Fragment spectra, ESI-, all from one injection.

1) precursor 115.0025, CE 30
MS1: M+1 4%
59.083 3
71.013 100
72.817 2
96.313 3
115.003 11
Likely formula C4H4O4 ([M-H]-, ion C4H3O4-). A better scan would help confirm this. Confidence 0.82. RT 8.8 min.
Chance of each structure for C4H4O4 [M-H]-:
  Fumaric acid, O=C(O)C=CC(=O)O, p=33%
  2-oxooxetane-3-carboxylic acid, O=C(O)C1COC1=O, p=4%
  3-hydroxy-4-oxobut-2-enoic acid, O=CC(O)=CC(=O)O, p=3%
  none of these, p=60%
Peak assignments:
  m/z 71.013 C3H3O2- loss of CO2
  m/z 115.003 C4H3O4- (precursor)

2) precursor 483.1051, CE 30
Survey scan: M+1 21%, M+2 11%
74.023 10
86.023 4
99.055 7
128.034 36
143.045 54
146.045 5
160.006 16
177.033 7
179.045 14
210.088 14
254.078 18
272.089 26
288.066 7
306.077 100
Best ion formula, uncertain: C16H27N4O7S3-. Confidence 0.57. RT 8.8 min.
Chance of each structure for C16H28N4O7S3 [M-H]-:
  Sulforaphane-glutathione, C[S+]([O-])CCCCN=C(S)SCC(NC(=O)CCC(N)C(=O)O)C(=O)NCC(=O)O, p=49%
  none of these, p=51%
Peak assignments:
  m/z 74.023 C2H4NO2-
  m/z 86.023 C3H4NO2-
  m/z 99.055 C4H7N2O-
  m/z 128.034 C5H6NO3-
  m/z 143.045 C5H7N2O3-
  m/z 146.045 C5H8NO4-
  m/z 160.006 C5H6NO3S-
  m/z 179.045 C8H7N2O3-

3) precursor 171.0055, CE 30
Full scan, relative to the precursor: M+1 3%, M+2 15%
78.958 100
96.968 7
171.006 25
[M-H]- of C3H9O6P; best candidate, uncertain: Glycerol 3-phosphate, O=P(O)(O)OCC(O)CO. Confidence 0.53. RT 8.8 min.
Chance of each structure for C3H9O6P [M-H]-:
  Glycerol 3-phosphate, O=P(O)(O)OCC(O)CO, p=53%
  Glycerol 2-phosphate, O=P(O)(O)OC(CO)CO, p=23%
  none of these, p=24%
Peak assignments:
  m/z 78.958 O3P- loss of C3H8O3
  m/z 96.968 H2O4P- loss of C3H6O2
  m/z 171.006 C3H8O6P- (precursor)

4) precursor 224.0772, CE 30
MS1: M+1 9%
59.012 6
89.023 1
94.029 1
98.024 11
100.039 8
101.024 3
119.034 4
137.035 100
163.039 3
[M+HCOO]- of C6H13NO5; best candidate, uncertain: 2-amino-3,4,5,6-tetrahydroxyhexanal, NC(C=O)C(O)C(O)C(O)CO. Some main peaks are unassigned, so the spectrum may be mixed. RT 8.9 min.

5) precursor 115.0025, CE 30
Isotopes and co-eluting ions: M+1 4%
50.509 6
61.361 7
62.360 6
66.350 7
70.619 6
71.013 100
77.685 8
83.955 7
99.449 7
Likely formula C4H4O4 ([M-H]-, ion C4H3O4-). A better scan would help confirm this. Confidence 0.75. RT 8.9 min.
Chance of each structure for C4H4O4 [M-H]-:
  Fumaric acid, O=C(O)C=CC(=O)O, p=29%
  3-hydroxy-4-oxobut-2-enoic acid, O=CC(O)=CC(=O)O, p=3%
  none of these, p=68%
Peak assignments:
  m/z 71.013 C3H3O2- loss of CO2

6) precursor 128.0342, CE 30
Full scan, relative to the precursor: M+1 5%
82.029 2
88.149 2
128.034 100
The ion is C5H6NO3-. A better scan would help confirm this. Confidence 0.97. RT 8.9 min.
Peak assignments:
  m/z 82.029 C4H4NO- loss of CH2O2
  m/z 128.034 C5H6NO3- (precursor)

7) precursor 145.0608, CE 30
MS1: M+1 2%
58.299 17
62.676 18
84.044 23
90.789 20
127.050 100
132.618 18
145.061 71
The ion is C5H9N2O3-. Confidence 0.92. RT 8.9 min.
Peak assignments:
  m/z 84.044 C4H6NO- loss of CH3NO2
  m/z 127.050 C5H7N2O2- loss of H2O
  m/z 145.061 C5H9N2O3- (precursor)

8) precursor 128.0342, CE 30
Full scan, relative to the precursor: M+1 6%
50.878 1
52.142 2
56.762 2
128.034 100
The ion is C5H6NO3-. A better scan would help confirm this. RT 8.9 min.

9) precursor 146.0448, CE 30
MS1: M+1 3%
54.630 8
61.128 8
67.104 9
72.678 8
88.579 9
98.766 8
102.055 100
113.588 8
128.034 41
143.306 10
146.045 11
The ion is C5H8NO4-. Class: Carboxylic acids and derivatives. Confidence 1.00. RT 9.0 min.
Peak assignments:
  m/z 102.055 C4H8NO2- loss of CO2
  m/z 128.034 C5H6NO3- loss of H2O
  m/z 146.045 C5H8NO4- (precursor)

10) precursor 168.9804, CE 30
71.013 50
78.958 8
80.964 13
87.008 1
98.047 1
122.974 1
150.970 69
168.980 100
[M-H]- of C3H6O6S, probably 3-sulfolactic acid, O=C(O)C(O)CS(=O)(=O)O. Confidence 0.77. RT 9.0 min.
Chance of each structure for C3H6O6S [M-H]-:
  3-sulfolactic acid, O=C(O)C(O)CS(=O)(=O)O, p=77%
  none of these, p=23%
Peak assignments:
  m/z 71.013 C3H3O2- loss of H2O4S
  m/z 80.964 HO3S- loss of C3H4O3
  m/z 150.970 C3H3O5S- loss of H2O
  m/z 168.980 C3H5O6S- (precursor)

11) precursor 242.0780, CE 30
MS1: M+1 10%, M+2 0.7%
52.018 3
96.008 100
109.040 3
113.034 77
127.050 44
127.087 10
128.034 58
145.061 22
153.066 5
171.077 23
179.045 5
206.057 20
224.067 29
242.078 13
[M-H]- of C9H13N3O5, probably gamma-Glutamyl-beta-cyanoalanine, N#CCC(NC(=O)CCC(N)C(=O)O)C(=O)O. Class: Carboxylic acids and derivatives. Confidence 0.81. RT 9.0 min.
Chance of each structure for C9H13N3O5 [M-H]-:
  gamma-Glutamyl-beta-cyanoalanine, N#CCC(NC(=O)CCC(N)C(=O)O)C(=O)O, p=81%
  none of these, p=19%
Peak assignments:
  m/z 96.008 C4H2NO2-
  m/z 113.034 C4H5N2O2-
  m/z 127.050 C5H7N2O2-
  m/z 127.087 C6H11N2O-
  m/z 128.034 C5H6NO3-
  m/z 145.061 C5H9N2O3- loss of C4H3NO2
  m/z 153.066 C7H9N2O2- loss of C2H3NO3
  m/z 171.077 C7H11N2O3- loss of C2HNO2
  m/z 179.045 C8H7N2O3- loss of CH5NO2
  m/z 206.057 C9H8N3O3- loss of 2 H2O
  m/z 224.067 C9H10N3O4- loss of H2O
  m/z 242.078 C9H12N3O5- (precursor)

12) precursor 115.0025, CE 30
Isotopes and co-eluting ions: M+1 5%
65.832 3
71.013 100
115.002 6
Likely formula C4H4O4 ([M-H]-, ion C4H3O4-). A better scan would help confirm this. Confidence 0.79. RT 9.0 min.
Chance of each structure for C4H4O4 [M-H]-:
  Fumaric acid, O=C(O)C=CC(=O)O, p=33%
  3-hydroxy-4-oxobut-2-enoic acid, O=CC(O)=CC(=O)O, p=3%
  2-methyl-3-oxooxirane-2-carboxylic acid, CC1(C(=O)O)OC1=O, p=3%
  none of these, p=61%
Peak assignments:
  m/z 71.013 C3H3O2- loss of CO2
  m/z 115.002 C4H3O4- (precursor)

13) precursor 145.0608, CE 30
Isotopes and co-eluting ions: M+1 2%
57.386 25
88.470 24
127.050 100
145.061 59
The ion is C5H9N2O3-. Class: Carboxylic acids and derivatives. A better scan would help confirm this. Confidence 0.98. RT 9.0 min.
Peak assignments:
  m/z 127.050 C5H7N2O2- loss of H2O
  m/z 145.061 C5H9N2O3- (precursor)

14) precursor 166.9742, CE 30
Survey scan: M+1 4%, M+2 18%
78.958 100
Likely formula C3H5O6P ([M-H]-, ion C3H4O6P-). A better scan would help confirm this. Confidence 0.89. RT 9.0 min.
Chance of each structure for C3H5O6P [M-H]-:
  Phosphoenolpyruvate, C=C(OP(=O)(O)O)C(=O)O, p=14%
  Phosphonopyruvate, O=C(O)C(=O)CP(=O)(O)O, p=3%
  phosphono 2-hydroxyprop-2-enoate, C=C(O)C(=O)OP(=O)(O)O, p=3%
  3-phosphonooxyprop-2-enoic acid, O=C(O)C=COP(=O)(O)O, p=3%
  none of these, p=77%
Peak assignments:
  m/z 78.958 O3P- loss of C3H4O3

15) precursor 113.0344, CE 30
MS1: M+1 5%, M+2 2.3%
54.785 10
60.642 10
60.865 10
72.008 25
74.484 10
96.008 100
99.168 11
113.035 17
Likely formula C4H6N2O2 ([M-H]-, ion C4H5N2O2-). Confidence 0.79. RT 9.0 min.
Chance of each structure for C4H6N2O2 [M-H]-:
  3-Cyanoalanine, N#CCC(N)C(=O)O, p=14%
  muscimol, NCc1cc(=O)[nH]o1, p=9%
  3-amino-5-hydroxy-3,4-dihydropyrrol-2-one, NC1CC(O)=NC1=O, p=7%
  2,5-Diketopiperazine, OC1=NCC(O)=NC1, p=6%
  N#CCC(O)C(N)=O (in silico), p=3%
  none of these, p=61%
Peak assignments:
  m/z 72.008 C2H2NO2- loss of C2H3N
  m/z 96.008 C4H2NO2- loss of NH3
  m/z 113.035 C4H5N2O2- (precursor)

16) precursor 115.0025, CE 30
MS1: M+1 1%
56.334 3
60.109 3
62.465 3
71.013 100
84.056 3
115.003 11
Likely formula C4H4O4 ([M-H]-, ion C4H3O4-). A better scan would help confirm this. Confidence 0.71. RT 9.1 min.
Chance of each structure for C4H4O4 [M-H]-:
  Fumaric acid, O=C(O)C=CC(=O)O, p=33%
  3-hydroxy-4-oxobut-2-enoic acid, O=CC(O)=CC(=O)O, p=3%
  none of these, p=64%
Peak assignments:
  m/z 71.013 C3H3O2- loss of CO2
  m/z 115.003 C4H3O4- (precursor)

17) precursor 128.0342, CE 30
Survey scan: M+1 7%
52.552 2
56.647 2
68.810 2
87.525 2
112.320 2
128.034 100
Best ion formula, uncertain: C5H6NO3-. A better scan would help confirm this. RT 9.1 min.

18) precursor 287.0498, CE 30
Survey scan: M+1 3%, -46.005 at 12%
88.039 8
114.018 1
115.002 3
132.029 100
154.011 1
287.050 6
Fragments with one fitting formula: 88.039 C3H6NO2-. Formula candidates: C10H11N2O8-, score 0.33. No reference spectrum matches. RT 9.1 min.

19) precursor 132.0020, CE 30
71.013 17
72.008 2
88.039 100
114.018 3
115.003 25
Formula: undetermined. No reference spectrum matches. The spectrum may be mixed. RT 9.1 min.

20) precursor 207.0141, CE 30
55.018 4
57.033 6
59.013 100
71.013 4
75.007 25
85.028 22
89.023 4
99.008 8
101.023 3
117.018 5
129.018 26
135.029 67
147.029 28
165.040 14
Likely formula C6H8O8 ([M-H]-, ion C6H7O8-). Confidence 0.83. The spectrum may be mixed. RT 9.1 min.
Chance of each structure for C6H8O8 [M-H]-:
  3,4-dihydroxy-2-oxalooxybutanoic acid, O=C(O)C(=O)OC(C(=O)O)C(O)CO, p=29%
  none of these, p=71%
Peak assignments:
  m/z 57.033 C3H5O-
  m/z 59.013 C2H3O2-
  m/z 75.007 C2H3O3-
  m/z 85.028 C4H5O2-
  m/z 89.023 C3H5O3-
  m/z 99.008 C4H3O3-
  m/z 117.018 C4H5O4- loss of C2H2O4
  m/z 129.018 C5H5O4- loss of CH2O4
  m/z 135.029 C4H7O5- loss of C2O3

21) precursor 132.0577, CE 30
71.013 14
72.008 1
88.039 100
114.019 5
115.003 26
Best ion formula, uncertain: C7H6N3-. Some main peaks are unassigned, so the spectrum may be mixed. The spectrum may be mixed. RT 9.1 min.

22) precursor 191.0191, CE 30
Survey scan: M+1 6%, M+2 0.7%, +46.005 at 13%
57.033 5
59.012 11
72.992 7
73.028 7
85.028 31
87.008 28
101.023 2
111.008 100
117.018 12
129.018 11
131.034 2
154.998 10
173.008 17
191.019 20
Likely Citric acid, O=C(O)CC(O)(CC(=O)O)C(=O)O or a close isomer (C6H8O7, [M-H]-). Class: Carboxylic acids and derivatives. Confidence 0.81. RT 9.1 min.
Chance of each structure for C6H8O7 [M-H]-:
  Citric acid, O=C(O)CC(O)(CC(=O)O)C(=O)O, p=46%
  none of these, p=54%
Peak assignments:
  m/z 57.033 C3H5O-
  m/z 59.012 C2H3O2-
  m/z 72.992 C2HO3-
  m/z 73.028 C3H5O2-
  m/z 85.028 C4H5O2-
  m/z 87.008 C3H3O3-
  m/z 111.008 C5H3O3- loss of CH4O4
  m/z 117.018 C4H5O4- loss of C2H2O3
  m/z 129.018 C5H5O4- loss of CH2O3
  m/z 173.008 C6H5O6- loss of H2O
  m/z 191.019 C6H7O7- (precursor)

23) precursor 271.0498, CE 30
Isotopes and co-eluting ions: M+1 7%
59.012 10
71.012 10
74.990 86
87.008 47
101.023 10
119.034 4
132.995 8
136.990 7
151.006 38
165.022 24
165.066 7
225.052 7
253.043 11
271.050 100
Fragments with one fitting formula: 87.008 C3H3O3-, 71.012 C3H3O2-, 59.012 C2H3O2-. Formula candidates: C9H11N4O4S-, score 0.45; C8H15O8S-, score 0.22. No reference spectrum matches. RT 9.1 min.

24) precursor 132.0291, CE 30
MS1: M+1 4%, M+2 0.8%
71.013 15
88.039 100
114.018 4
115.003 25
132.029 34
[M-H]- of C4H7NO4; best candidate, uncertain: Aspartic acid, NC(CC(=O)O)C(=O)O. Class: Carboxylic acids and derivatives. Confidence 0.55. RT 9.1 min.
Chance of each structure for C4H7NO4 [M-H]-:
  Aspartic acid, NC(CC(=O)O)C(=O)O, p=55%
  none of these, p=45%
Peak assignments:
  m/z 71.013 C3H3O2- loss of CH3NO2
  m/z 88.039 C3H6NO2- loss of CO2
  m/z 115.003 C4H3O4- loss of NH3
  m/z 132.029 C4H6NO4- (precursor)

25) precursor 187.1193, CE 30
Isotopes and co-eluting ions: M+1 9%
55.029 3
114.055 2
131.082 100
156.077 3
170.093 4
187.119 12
[M-H]- of C7H16N4O2, probably Targinine, CNC(=N)NCCCC(N)C(=O)O. Class: Carboxylic acids and derivatives. Confidence 0.86. RT 9.1 min.
Chance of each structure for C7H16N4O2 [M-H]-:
  Targinine, CNC(=N)NCCCC(N)C(=O)O, p=86%
  none of these, p=14%
Peak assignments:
  m/z 131.082 C5H11N2O2- loss of C2H4N2
  m/z 187.119 C7H15N4O2- (precursor)

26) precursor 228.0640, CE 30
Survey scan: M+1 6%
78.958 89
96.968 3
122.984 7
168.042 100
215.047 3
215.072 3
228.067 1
[M+HCOO]- of C5H14NO4P, probably Phosphocholine, C[N+](C)(C)CCOP(=O)([O-])O. Confidence 0.88. RT 9.1 min.
Chance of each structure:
  Phosphocholine, C[N+](C)(C)CCOP(=O)([O-])O as [M+HCOO]-, p=88%
  Demanyl phosphate, CN(C)CCOP(=O)(O)O as [M+CH3COO]-, p=3%
  none of these, p=9%
Peak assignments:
  m/z 78.958 O3P- metaphosphate
  m/z 122.984 C2H4O4P-
  m/z 168.042 C4H11NO4P- loss of C2H4O2

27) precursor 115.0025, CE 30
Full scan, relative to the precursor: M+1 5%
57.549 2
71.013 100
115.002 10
Likely formula C4H4O4 ([M-H]-, ion C4H3O4-). A better scan would help confirm this. Confidence 0.71. RT 9.1 min.
Chance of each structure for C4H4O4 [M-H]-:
  Fumaric acid, O=C(O)C=CC(=O)O, p=33%
  3-hydroxy-4-oxobut-2-enoic acid, O=CC(O)=CC(=O)O, p=3%
  none of these, p=64%
Peak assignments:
  m/z 71.013 C3H3O2- loss of CO2
  m/z 115.002 C4H3O4- (precursor)

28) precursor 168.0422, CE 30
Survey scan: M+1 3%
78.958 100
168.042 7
Likely formula C4H12NO4P ([M-H]-, ion C4H11NO4P-). Class: Organic phosphoric acids and derivatives. A better scan would help confirm this. Confidence 0.93. RT 9.1 min.
Chance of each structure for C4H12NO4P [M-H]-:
  Demanyl phosphate, CN(C)CCOP(=O)(O)O, p=42%
  2-(ethylamino)ethyl dihydrogen phosphate, CCNCCOP(=O)(O)O, p=8%
  (2-amino-2-methylpropyl) dihydrogen phosphate, CC(C)(N)COP(=O)(O)O, p=3%
  none of these, p=47%
Peak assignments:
  m/z 78.958 O3P- loss of C4H11NO
  m/z 168.042 C4H11NO4P- (precursor)

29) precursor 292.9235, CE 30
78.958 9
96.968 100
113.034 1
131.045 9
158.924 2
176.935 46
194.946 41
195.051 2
Likely inorganic or metal-containing ion. Confidence 0.80. RT 9.1 min.

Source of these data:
Organism: Arabidopsis thaliana
Mass spectrometer: Thermo Q Exactive HF hybrid Orbitrap
Run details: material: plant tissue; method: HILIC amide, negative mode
Title: Arabidopsis Nit1 knockout metabolomics
